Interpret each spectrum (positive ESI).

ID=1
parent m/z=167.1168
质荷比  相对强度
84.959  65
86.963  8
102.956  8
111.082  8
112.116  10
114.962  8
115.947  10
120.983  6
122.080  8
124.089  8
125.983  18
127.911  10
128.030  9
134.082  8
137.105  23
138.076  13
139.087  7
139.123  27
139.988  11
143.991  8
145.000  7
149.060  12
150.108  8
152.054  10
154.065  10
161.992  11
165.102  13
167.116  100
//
Best ion formula, uncertain: C9H15N2O+. This scan alone may not settle the call. Retention time: 11.0 min.

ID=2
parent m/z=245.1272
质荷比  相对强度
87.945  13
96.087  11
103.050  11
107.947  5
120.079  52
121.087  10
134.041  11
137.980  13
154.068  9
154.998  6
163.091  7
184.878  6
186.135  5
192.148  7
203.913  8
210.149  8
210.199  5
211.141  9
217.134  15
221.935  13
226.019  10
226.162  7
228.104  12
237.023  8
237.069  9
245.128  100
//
Best ion formula, uncertain: C14H17N2O2+. Retention time: 10.9 min.

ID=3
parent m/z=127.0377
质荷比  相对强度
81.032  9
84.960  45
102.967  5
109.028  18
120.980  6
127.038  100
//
Likely inorganic or metal-containing ion. This scan alone may not settle the call. Estimated probability 0.78. Retention time: 11.0 min.

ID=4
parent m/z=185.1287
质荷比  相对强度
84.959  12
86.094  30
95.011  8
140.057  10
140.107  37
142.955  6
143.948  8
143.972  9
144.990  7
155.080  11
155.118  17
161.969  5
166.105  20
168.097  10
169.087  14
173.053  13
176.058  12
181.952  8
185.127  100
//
Best ion formula, uncertain: C9H17N2O2+. This scan alone may not settle the call. Retention time: 11.5 min.

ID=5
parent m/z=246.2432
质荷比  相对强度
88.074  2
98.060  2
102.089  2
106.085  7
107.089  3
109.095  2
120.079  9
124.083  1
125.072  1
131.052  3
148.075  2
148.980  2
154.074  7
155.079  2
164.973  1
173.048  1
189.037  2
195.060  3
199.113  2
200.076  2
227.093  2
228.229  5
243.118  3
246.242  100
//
Best ion formula, uncertain: C14H32NO2+. This scan alone may not settle the call. Retention time: 11.4 min.

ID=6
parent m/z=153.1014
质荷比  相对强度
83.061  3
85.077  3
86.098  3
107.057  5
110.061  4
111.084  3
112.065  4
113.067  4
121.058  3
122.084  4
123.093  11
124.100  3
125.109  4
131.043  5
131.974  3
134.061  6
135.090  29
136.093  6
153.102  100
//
Ion C8H13N2O+, likely [M+H]+ of C8H12N2O; structure open. Retention time: 11.5 min.

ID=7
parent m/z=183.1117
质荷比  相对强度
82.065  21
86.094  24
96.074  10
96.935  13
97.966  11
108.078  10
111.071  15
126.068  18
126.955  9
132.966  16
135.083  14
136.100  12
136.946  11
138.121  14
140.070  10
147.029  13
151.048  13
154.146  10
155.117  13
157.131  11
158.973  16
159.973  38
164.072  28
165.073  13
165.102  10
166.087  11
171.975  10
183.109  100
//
Neutral losses: H2O to 165.102, CO to 155.117. Low-mass fragments fit 165.102 C9H13N2O+, 155.117 C8H15N2O+, 140.070 C7H10NO2+, 82.065 C5H8N+. Formula: undetermined. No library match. Retention time: 11.5 min.

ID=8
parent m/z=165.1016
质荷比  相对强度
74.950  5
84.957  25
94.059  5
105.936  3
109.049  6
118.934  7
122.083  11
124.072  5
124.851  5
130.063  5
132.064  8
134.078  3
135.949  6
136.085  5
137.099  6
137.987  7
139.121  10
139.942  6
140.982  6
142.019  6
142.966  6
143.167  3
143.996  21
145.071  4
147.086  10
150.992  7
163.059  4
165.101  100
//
Best ion formula, uncertain: C9H13N2O+. This scan alone may not settle the call. Retention time: 11.0 min.

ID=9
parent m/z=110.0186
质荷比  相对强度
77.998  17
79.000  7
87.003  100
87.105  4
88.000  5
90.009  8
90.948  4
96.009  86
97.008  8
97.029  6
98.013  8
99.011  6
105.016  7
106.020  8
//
Reads as magnesium adduct ion (MgC2H7O2Na+). Estimated probability 0.81. Retention time: 11.3 min.

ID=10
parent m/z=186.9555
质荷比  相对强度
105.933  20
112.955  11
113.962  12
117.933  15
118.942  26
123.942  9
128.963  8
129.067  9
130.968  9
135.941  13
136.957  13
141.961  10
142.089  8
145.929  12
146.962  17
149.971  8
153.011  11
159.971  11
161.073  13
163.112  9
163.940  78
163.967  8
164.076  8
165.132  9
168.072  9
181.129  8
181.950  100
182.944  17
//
Best ion formula, uncertain: C4H5Cl2O4+. This scan alone may not settle the call. Some main peaks are unassigned, so the spectrum may be mixed. Retention time: 10.8 min.

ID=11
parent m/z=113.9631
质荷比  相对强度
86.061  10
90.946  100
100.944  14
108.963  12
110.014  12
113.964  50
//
Likely inorganic or metal-containing ion. Estimated probability 0.65. Retention time: 11.2 min.

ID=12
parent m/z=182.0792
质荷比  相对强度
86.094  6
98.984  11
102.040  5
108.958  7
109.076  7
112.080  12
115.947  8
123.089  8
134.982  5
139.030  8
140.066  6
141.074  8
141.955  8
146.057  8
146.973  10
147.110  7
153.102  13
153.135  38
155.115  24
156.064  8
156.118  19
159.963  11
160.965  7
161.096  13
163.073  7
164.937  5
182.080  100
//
Neutral losses: 2 H2O to 146.057. Low-mass fragments fit 156.064 C7H10NO3+, 109.076 C6H9N2+. Formula: undetermined. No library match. Retention time: 11.6 min.

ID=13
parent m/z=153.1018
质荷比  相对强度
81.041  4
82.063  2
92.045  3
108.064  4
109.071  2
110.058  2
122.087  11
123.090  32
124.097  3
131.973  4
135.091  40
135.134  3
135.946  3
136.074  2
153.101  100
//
Best ion formula, uncertain: C8H13N2O+. This scan alone may not settle the call. Retention time: 10.9 min.

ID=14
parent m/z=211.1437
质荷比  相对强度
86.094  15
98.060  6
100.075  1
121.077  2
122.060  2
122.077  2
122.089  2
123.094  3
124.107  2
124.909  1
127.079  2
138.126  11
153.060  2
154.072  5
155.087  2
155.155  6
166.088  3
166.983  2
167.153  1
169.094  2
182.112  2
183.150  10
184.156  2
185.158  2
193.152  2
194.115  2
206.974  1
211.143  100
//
The ion is C11H19N2O2+. Retention time: 12.0 min.

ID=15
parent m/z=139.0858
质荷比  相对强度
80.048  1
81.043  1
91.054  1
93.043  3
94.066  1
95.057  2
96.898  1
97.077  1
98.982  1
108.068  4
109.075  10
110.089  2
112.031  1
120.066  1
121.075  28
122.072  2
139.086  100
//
Ion C7H11N2O+, likely [M+H]+ of C7H10N2O; structure open. Estimated probability 0.89. Retention time: 11.4 min.
Peak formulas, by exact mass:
  m/z 93.043 C5H5N2+ loss of C2H6O
  m/z 108.068 C6H8N2+•
  m/z 109.075 C6H9N2+ loss of CH2O
  m/z 121.075 C7H9N2+ loss of H2O
  m/z 139.086 C7H11N2O+ precursor
Possible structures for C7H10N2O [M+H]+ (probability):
  2-(3-methylpyrazin-2-yl)ethanol, Cc1nccnc1CCO 15%
  2-(6-methylpyrazin-2-yl)ethanol, Cc1cncc(CCO)n1 15%
  2-(5-methylpyrazin-2-yl)ethanol, Cc1cnc(CCO)cn1 5%
  3-(2-methyl-1H-imidazol-5-yl)prop-2-en-1-ol, Cc1ncc(C=CCO)[nH]1 3%
  none of these 62%

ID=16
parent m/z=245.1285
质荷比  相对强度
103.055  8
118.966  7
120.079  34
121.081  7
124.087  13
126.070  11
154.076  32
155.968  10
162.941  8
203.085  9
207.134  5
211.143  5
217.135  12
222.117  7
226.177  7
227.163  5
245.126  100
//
Ion C14H17N2O2+, likely [M+H]+ of C14H16N2O2; structure open. Retention time: 11.5 min.

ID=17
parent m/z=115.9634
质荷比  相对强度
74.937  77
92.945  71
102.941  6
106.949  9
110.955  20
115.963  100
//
Likely inorganic or metal-containing ion. Estimated probability 0.80. Retention time: 12.0 min.

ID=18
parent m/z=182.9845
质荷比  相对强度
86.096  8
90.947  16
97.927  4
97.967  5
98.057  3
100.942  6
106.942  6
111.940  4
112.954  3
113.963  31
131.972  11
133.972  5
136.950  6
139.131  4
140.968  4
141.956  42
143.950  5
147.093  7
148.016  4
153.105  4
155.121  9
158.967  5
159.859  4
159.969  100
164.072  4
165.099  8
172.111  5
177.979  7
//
Likely inorganic or metal-containing ion. Estimated probability 0.80. Retention time: 10.8 min.

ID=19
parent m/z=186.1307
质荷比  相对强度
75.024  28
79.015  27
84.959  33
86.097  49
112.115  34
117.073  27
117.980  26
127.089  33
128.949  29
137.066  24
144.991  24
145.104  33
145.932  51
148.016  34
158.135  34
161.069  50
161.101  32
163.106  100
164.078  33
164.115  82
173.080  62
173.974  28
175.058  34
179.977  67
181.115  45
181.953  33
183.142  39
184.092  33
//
Neutral losses: CO to 158.135. Low-mass fragments fit 86.097 C5H12N+. Commonly read as 86.097 (leucine or isoleucine immonium), though other structures fit. Formula: undetermined. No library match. Retention time: 11.4 min.

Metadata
Organism or sample type: Escherichia coli
Instrument: maXis 4G
Study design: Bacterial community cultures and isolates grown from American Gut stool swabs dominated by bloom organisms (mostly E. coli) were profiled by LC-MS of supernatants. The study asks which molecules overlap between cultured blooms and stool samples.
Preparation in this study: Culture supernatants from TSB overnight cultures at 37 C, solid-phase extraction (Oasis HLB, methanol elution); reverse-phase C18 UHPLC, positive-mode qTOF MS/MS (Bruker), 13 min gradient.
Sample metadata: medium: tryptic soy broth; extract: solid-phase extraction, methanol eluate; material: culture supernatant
Dataset: AMG Bloom Attack
Keywords: bacteria, cultures, bloom
Accession: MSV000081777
